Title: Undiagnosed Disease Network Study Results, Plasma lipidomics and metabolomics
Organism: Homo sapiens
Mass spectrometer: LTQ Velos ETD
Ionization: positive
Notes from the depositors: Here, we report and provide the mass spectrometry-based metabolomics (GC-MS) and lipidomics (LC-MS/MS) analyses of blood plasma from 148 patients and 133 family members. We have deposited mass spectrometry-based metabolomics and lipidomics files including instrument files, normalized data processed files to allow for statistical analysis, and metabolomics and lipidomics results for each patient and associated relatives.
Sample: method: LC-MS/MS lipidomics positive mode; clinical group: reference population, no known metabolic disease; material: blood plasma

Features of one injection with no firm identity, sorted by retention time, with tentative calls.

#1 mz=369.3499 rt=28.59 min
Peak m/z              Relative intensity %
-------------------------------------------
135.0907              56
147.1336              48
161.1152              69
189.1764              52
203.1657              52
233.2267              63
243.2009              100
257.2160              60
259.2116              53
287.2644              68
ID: The ion is C27H45+. This scan alone may not settle the call. Some main peaks are unassigned, so the spectrum may be mixed.

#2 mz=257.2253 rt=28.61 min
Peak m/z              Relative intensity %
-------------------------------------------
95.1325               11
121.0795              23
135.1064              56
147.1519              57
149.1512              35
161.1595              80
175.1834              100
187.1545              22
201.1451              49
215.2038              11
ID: The ion is C19H29+. This scan alone may not settle the call. Some main peaks are unassigned, so the spectrum may be mixed.

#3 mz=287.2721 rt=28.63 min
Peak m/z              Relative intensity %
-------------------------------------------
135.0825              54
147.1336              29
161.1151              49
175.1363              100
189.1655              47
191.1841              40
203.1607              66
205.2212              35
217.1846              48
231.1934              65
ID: The ion is C21H35+. This scan alone may not settle the call. Some main peaks are unassigned, so the spectrum may be mixed.

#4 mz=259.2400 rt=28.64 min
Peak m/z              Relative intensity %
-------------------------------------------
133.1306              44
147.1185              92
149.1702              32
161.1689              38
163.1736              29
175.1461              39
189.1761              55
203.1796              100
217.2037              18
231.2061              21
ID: The ion is C19H31+. This scan alone may not settle the call. Some main peaks are unassigned, so the spectrum may be mixed.

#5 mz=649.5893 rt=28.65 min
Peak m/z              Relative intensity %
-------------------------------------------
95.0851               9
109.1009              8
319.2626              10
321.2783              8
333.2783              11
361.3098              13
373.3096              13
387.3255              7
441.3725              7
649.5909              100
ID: Ion formula probably C45H77O2+.
Peak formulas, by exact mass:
- 95.0851 C7H11+
- 109.1009 C8H13+
- 319.2626 C21H35O2+
- 321.2783 C21H37O2+
- 333.2783 C22H37O2+
- 361.3098 C24H41O2+
- 373.3096 C25H41O2+
- 387.3255 C26H43O2+
- 441.3725 C30H49O2+
- 649.5909 C45H77O2+ (precursor)

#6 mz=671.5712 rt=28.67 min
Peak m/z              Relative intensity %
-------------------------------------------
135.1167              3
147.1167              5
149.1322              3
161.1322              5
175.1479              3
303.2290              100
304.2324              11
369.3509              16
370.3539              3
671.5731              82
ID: Tentatively the lipid CE 18:2 (C45H76O2, [M+Na]+).
Peak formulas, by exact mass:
- 147.1167 C11H15+
- 161.1322 C12H17+
- 303.2290 C18H32NaO2+
- 369.3509 C27H45+
- 671.5731 C45H76NaO2+ (precursor)

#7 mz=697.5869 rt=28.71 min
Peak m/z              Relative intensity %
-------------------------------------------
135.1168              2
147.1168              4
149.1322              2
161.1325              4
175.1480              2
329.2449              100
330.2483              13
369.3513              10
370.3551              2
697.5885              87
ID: C47H78NaO2+; most likely C47H78O2 as [M+Na]+. No structure assigned. Class: Steroids and steroid derivatives.
Peak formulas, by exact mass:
- 329.2449 C20H34NaO2+
- 369.3513 C27H45+
- 697.5885 C47H78NaO2+ (precursor)

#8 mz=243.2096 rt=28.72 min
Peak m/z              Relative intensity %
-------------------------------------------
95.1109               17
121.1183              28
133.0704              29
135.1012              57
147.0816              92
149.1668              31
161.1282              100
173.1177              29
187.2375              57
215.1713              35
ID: The ion is C18H27+. This scan alone may not settle the call. Some main peaks are unassigned, so the spectrum may be mixed.

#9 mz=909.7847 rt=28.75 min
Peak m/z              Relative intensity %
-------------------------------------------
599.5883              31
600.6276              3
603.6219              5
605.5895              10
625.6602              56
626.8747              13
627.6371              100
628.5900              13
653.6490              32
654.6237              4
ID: The ion is C57H106NaO6+. This scan alone may not settle the call.

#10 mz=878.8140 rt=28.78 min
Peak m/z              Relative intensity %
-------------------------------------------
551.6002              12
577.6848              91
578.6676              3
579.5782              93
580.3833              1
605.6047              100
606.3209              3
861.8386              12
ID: Ion formula probably C55H108NO6+.

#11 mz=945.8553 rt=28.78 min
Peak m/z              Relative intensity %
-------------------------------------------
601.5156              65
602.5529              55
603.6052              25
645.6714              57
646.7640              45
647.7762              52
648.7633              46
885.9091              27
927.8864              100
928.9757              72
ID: Ion formula probably C59H113N2O6+. Another ion of the same compound would help confirm this.

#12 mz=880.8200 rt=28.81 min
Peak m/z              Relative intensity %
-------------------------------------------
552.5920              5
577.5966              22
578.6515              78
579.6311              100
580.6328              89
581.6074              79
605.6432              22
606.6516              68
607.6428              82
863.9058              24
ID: Ion formula probably C55H108NO6+. The selected precursor is its M+2 isotope peak.

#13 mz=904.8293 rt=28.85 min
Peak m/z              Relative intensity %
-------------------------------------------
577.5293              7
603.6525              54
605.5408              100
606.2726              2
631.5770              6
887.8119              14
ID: Ion formula probably C57H110NO6+.

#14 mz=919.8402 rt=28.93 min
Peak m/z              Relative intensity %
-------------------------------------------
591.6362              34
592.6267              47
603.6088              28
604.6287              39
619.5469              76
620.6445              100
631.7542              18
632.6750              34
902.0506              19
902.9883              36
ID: Ion formula probably C57H111N2O6+. Another ion of the same compound would help confirm this.

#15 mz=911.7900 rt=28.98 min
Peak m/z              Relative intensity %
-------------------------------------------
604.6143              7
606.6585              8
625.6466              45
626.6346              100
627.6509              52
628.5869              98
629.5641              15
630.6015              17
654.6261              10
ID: Ion formula probably C57H106NaO6+. The selected precursor is its M+2 isotope peak.

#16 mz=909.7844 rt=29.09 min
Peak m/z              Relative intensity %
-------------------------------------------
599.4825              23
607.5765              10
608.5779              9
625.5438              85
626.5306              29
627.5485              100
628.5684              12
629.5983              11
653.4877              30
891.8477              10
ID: The ion is C57H106NaO6+. This scan alone may not settle the call.

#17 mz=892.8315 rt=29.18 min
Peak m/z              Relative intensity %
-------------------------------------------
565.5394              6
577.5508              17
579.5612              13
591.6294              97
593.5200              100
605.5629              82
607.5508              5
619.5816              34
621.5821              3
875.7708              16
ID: The ion is C56H110NO6+.

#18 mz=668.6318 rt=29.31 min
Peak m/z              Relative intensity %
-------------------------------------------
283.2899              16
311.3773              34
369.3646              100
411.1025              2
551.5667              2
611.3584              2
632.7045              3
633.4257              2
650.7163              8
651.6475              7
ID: The ion is C45H82NO2+. This scan alone may not settle the call. Some main peaks are unassigned, so the spectrum may be mixed.

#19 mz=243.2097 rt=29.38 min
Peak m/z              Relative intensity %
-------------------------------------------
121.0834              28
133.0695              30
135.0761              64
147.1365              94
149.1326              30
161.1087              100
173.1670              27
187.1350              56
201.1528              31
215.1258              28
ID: The ion is C18H27+. This scan alone may not settle the call. Some main peaks are unassigned, so the spectrum may be mixed.

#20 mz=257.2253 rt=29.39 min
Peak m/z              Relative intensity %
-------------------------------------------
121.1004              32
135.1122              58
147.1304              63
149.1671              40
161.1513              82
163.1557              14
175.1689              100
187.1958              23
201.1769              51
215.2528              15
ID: The ion is C19H29+. This scan alone may not settle the call. Some main peaks are unassigned, so the spectrum may be mixed.

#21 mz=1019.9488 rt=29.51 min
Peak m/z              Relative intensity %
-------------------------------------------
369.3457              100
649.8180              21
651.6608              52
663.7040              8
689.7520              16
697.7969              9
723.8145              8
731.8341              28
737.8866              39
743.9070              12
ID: Ion formula probably C72H123O2+. This scan alone may not settle the call.

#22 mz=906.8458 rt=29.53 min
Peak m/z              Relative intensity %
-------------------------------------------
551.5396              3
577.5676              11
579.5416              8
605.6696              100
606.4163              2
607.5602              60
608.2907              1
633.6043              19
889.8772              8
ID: Ion formula probably C57H112NO6+. This scan alone may not settle the call.

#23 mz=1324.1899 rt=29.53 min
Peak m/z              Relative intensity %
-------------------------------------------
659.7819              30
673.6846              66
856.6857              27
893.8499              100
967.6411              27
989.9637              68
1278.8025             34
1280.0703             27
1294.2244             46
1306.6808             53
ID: Ion formula probably C90H156NaO4+. Another ion of the same compound would help confirm this.

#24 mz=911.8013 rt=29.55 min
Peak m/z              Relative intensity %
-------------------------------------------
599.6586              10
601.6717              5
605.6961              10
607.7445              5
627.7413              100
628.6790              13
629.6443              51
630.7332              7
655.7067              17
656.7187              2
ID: The ion is C57H108NaO6+. This scan alone may not settle the call.

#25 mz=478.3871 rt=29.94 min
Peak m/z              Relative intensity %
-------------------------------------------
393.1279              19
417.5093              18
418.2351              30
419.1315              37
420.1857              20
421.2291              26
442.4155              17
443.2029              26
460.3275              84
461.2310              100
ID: Ion formula probably C29H52NO4+.

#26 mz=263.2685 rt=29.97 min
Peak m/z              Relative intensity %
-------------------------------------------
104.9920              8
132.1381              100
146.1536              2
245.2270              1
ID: Ion formula probably C14H35N2O2+.
Peak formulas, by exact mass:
- 132.1381 C7H18NO+ loss of C7H17NO

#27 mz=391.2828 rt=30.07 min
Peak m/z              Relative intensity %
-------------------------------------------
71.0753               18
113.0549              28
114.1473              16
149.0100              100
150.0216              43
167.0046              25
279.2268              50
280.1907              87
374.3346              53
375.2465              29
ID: Ion formula probably C24H39O4+. This scan alone may not settle the call. Some main peaks are unassigned, so the spectrum may be mixed.

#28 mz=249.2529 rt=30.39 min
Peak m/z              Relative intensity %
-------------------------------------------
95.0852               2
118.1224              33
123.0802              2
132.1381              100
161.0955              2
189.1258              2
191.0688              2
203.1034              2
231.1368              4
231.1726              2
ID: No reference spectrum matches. Formula: undetermined. Small ions: 132.1381 C7H18NO+, 118.1224 C6H16NO+.

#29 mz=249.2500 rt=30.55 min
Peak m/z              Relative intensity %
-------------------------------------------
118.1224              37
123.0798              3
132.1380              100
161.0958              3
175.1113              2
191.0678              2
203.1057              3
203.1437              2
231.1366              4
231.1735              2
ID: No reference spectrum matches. Formula: undetermined.

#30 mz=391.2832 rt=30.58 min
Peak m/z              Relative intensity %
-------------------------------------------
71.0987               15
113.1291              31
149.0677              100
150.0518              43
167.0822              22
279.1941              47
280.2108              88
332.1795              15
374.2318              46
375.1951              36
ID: Ion formula probably C24H39O4+. Some main peaks are unassigned, so the spectrum may be mixed.
